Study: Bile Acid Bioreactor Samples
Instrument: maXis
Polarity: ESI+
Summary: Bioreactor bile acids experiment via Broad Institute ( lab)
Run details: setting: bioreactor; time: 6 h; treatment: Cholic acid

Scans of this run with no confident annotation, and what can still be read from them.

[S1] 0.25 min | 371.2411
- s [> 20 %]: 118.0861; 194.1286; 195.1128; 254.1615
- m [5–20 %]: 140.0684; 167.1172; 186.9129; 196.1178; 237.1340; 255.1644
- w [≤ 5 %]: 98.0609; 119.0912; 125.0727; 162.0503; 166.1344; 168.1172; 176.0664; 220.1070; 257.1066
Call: Small ions: 118.0861 C5H12NO2+. Formula: undetermined. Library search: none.

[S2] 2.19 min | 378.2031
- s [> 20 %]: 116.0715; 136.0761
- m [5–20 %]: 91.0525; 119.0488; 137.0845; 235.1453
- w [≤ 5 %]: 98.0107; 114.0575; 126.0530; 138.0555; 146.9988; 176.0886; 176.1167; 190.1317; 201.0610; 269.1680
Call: Tentative composition C19H28N3O5+. This spectrum alone may not be enough to confirm it. (p = 0.62).
Annotated peaks: 116.0715: C5H10NO2+; 119.0488: C8H7O+; 136.0761: C8H10NO+
Structure candidates for C19H27N3O5 [M+H]+, most likely first: Tyr-Val-Pro, CC(C)C(NC(=O)C(N)Cc1ccc(O)cc1)C(=O)N1CCCC1C(=O)O (0.36); Val-Tyr-Pro, CC(C)C(N)C(=O)NC(Cc1ccc(O)cc1)C(=O)N1CCCC1C(=O)O (0.03); something else (0.61)

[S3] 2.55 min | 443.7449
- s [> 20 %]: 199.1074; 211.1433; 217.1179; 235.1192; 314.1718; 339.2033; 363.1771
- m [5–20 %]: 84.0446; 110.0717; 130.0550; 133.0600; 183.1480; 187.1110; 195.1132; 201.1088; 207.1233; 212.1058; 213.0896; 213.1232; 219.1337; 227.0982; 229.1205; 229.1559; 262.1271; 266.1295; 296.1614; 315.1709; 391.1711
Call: Small ions: 84.0446 C4H6NO+. Formula: undetermined. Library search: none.

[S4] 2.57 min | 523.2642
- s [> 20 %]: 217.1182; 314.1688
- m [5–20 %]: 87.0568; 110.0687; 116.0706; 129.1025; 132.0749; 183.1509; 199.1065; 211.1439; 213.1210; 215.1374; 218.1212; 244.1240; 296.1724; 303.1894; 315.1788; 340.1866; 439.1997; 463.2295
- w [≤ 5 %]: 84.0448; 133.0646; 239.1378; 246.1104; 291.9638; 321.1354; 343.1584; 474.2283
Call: Small ions: 129.1025 C6H13N2O+, 116.0706 C5H10NO2+. Formula: undetermined. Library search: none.

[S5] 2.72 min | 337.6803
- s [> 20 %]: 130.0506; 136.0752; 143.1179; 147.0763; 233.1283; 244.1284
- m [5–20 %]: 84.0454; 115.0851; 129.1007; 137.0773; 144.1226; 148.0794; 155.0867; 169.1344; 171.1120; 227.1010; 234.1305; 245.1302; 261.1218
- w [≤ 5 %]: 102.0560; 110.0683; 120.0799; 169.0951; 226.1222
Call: Small ions: 136.0752 C8H10NO+. Commonly read as 136.0752 (tyrosine immonium), though other structures fit. Formula: undetermined. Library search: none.

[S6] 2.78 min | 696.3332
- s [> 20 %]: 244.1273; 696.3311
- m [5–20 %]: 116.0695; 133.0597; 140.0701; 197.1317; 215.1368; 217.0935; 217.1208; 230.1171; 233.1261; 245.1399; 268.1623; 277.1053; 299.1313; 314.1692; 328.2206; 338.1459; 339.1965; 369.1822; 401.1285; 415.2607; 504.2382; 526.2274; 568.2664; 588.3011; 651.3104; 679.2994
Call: Ion C32H47N7NaO9+, likely [M+Na]+ of C32H47N7O9; structure open. This ion alone may not settle the call. (p = 0.77).
Annotated peaks: 140.0701: C7H10NO2+; 197.1317: C15H17+; 215.1368: C8H20N2NaO3+; 217.0935: C7H13N4O4+; 217.1208: C12H15N3O+•; 230.1171: C14H16NO2+; 233.1261: C11H18N2NaO2+; 245.1399: C13H17N4O+; 299.1313: C7H19N6O7+; 328.2206: C14H31N3NaO4+; 338.1459: C14H20N5O5+; 339.1965: C23H26NNa+•; 651.3104: C31H44N6NaO8+ loss of CH3NO; 696.3311: precursor

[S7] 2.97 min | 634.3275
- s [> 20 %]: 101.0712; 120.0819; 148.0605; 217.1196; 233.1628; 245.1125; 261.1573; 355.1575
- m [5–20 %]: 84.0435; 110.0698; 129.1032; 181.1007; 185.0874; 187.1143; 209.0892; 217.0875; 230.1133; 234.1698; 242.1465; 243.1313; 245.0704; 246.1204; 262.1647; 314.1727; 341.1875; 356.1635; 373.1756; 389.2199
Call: Small ions: 148.0605 C5H10NO4+, 101.0712 C4H9N2O+. Formula: undetermined. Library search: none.

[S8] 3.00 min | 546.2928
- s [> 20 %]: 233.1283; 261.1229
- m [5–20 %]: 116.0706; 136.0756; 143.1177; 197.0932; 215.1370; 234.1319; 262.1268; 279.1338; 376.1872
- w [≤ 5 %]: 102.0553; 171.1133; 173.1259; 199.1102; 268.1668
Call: Tentatively CC(N)C(=O)NC(C(=O)N1CCCC1C(=O)NC(Cc1ccc(O)cc1)C(=O)N1CCCC1C(=O)O)C(C)C or a related isomer (C27H39N5O7, [M+H]+). (p = 0.63).
Annotated peaks: 102.0553: C4H8NO2+; 116.0706: C5H10NO2+; 136.0756: C8H10NO+; 143.1177: C7H15N2O+; 171.1133: C8H15N2O2+; 233.1283: C13H17N2O2+; 261.1229: C14H17N2O3+; 279.1338: C14H19N2O4+; 376.1872: C19H26N3O5+ loss of C8H14N2O2
Structure candidates for C27H39N5O7 [M+H]+, most likely first: CC(N)C(=O)NC(C(=O)N1CCCC1C(=O)NC(Cc1ccc(O)cc1)C(=O)N1CCCC1C(=O)O)C(C)C (0.63); something else (0.37)

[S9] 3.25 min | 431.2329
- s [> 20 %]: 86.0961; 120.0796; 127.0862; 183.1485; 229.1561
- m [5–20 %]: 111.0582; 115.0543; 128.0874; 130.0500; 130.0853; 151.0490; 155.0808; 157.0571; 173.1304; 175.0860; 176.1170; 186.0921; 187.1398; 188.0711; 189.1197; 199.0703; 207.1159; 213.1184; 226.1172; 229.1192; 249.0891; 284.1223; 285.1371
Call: Small ions: 130.0500 C5H8NO3+, 127.0862 C6H11N2O+, 115.0543 C9H7+, 86.0961 C5H12N+. Commonly read as 86.0961 (leucine or isoleucine immonium), though other structures fit. Formula: undetermined. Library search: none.

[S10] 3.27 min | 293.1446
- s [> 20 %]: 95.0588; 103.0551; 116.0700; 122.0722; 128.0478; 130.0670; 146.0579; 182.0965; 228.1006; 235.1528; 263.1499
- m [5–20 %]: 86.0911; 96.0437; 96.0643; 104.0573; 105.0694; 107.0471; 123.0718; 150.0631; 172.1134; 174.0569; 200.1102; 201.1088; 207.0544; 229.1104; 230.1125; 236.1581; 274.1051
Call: Small ions: 116.0700 C5H10NO2+. Formula: undetermined. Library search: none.

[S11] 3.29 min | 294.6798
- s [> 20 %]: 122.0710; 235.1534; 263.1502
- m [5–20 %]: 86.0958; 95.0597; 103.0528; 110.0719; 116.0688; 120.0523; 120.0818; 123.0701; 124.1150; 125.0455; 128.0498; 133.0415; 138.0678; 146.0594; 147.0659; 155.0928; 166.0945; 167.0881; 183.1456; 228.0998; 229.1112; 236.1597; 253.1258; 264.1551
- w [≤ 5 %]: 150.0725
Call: Small ions: 86.0958 C5H12N+. Formula: undetermined. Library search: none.

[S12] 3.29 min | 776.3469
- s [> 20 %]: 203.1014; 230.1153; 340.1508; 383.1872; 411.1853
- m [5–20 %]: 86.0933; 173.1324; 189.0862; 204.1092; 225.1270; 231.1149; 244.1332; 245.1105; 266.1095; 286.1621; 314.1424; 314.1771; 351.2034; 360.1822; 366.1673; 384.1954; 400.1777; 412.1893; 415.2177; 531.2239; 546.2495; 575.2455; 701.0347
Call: Ion C35H50N7O13+, likely [M+H]+ of C35H49N7O13; structure open. This scan alone may not settle the call. (p = 0.88).
Annotated peaks: 173.1324: C13H17+; 189.0862: C7H13N2O4+; 204.1092: C6H14N5O3+; 225.1270: C16H17O+; 230.1153: C10H12N7+; 244.1332: C15H18NO2+; 266.1095: C7H16N5O6+; 286.1621: C10H20N7O3+; 314.1424: C7H20N7O7+; 314.1771: C8H24N7O6+; 360.1822: C21H22N5O+; 366.1673: C18H20N7O2+; 384.1954: C26H26NO2+

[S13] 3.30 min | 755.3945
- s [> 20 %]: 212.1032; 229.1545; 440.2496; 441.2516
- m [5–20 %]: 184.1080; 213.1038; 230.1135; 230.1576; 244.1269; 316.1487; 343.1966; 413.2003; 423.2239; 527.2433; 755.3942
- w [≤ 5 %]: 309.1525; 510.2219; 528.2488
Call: Ion C33H55N8O12+, likely [M+H]+ of C33H54N8O12; structure open. (p = 0.85).
Annotated peaks: 184.1080: C8H14N3O2+; 212.1032: C9H14N3O3+; 229.1545: C11H21N2O3+; 230.1135: C9H16N3O4+; 423.2239: C20H31N4O6+; 755.3942: precursor

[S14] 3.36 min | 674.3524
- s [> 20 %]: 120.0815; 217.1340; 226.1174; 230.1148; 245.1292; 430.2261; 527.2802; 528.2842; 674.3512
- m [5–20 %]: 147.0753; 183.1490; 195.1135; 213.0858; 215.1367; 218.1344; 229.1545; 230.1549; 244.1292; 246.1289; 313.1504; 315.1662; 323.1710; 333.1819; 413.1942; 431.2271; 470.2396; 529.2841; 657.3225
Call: [M+H]+ of C32H47N7O9; probably CC(C)C(NC(=O)C(CO)NC(=O)C(CCC(N)=O)NC(=O)C1CCCN1C(=O)C1CCCN1C(=O)C(N)Cc1ccccc1)C(=O)O or a near isomer. (p = 0.71).
Annotated peaks: 120.0815: C8H10N+; 183.1490: C10H19N2O+; 195.1135: C10H15N2O2+; 217.1340: C13H17N2O+; 226.1174: C8H14N6O2+•; 229.1545: C11H21N2O3+; 230.1148: C10H12N7+; 244.1292: C10H18N3O4+; 245.1292: C14H17N2O2+; 313.1504: C13H21N4O5+; 315.1662: C13H23N4O5+; 323.1710: C15H23N4O4+; 333.1819: C19H21N6+; 430.2261: C13H32N7O9+; 657.3225: C32H45N6O9+ loss of NH3; 674.3512: precursor
Structure candidates for C32H47N7O9 [M+H]+, most likely first: CC(C)C(NC(=O)C(CO)NC(=O)C(CCC(N)=O)NC(=O)C1CCCN1C(=O)C1CCCN1C(=O)C(N)Cc1ccccc1)C(=O)O (0.71); something else (0.29)

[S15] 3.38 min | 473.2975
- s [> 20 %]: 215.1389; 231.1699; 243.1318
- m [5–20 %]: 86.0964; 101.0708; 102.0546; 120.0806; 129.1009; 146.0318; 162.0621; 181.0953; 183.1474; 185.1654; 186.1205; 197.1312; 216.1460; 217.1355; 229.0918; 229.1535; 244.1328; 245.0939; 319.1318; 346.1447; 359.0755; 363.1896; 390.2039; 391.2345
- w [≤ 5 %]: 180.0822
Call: Ion C22H41N4O7+, likely [M+H]+ of C22H40N4O7; structure open. (p = 0.88).
Annotated peaks: 86.0964: C5H12N+; 101.0708: C4H9N2O+; 102.0546: C4H8NO2+; 120.0806: C8H10N+; 185.1654: C10H21N2O+; 215.1389: C10H19N2O3+; 231.1699: C11H23N2O3+; 391.2345: C20H31N4O4+ loss of C2H10O3

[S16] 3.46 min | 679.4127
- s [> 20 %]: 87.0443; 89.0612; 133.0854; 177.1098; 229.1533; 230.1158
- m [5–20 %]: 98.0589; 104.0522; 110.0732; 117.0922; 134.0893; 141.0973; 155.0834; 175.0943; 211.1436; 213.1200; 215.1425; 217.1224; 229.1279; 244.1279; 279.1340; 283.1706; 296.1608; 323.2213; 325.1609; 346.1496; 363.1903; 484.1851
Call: Tentative composition C30H63O16+. This ion alone may not settle the call. (p = 0.73).
Annotated peaks: 87.0443: C4H7O2+; 133.0854: C6H13O3+; 215.1425: C15H19O+; 217.1224: C14H17O2+; 323.2213: C19H31O4+

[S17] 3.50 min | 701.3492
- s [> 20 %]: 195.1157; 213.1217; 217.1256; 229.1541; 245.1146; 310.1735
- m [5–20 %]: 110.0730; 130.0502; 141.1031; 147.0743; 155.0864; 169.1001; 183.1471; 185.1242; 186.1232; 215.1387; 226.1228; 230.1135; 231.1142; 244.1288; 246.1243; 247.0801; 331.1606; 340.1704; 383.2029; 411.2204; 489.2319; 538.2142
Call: Tentative composition C34H49N6O10+. This scan alone may not settle the call. (p = 0.59).
Annotated peaks: 130.0502: C5H8NO3+; 141.1031: C7H13N2O+; 186.1232: C8H16N3O2+; 213.1217: C8H15N5O2+•; 215.1387: C10H19N2O3+; 226.1228: C15H16NO+; 229.1541: C11H21N2O3+; 230.1135: C9H16N3O4+; 244.1288: C10H18N3O4+; 245.1146: C11H13N6O+; 246.1243: C13H16N3O2+; 411.2204: C14H31N6O8+; 489.2319: C21H35N3O10+•; 538.2142: C23H32N5O10+ loss of C11H17N

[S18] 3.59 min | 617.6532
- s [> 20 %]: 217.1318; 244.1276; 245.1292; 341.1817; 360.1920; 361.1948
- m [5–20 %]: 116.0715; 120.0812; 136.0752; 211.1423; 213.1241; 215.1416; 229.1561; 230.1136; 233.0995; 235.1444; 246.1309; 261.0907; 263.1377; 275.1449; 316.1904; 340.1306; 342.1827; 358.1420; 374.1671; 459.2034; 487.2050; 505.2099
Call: Small ions: 136.0752 C8H10NO+, 120.0812 C8H10N+. Formula: undetermined. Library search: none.

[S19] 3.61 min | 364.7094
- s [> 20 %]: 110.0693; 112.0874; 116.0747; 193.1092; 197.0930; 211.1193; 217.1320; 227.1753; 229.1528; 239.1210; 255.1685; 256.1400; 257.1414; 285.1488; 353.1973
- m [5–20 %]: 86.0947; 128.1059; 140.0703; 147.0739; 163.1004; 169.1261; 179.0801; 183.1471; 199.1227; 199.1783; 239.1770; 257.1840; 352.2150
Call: Small ions: 140.0703 C7H10NO2+. Formula: undetermined. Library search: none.
